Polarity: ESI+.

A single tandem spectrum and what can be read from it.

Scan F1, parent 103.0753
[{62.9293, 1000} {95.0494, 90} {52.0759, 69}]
Likely formula C5H10O2 ([M+H]+, ion C5H11O2+). Much of the strong signal is not assigned to this ion.
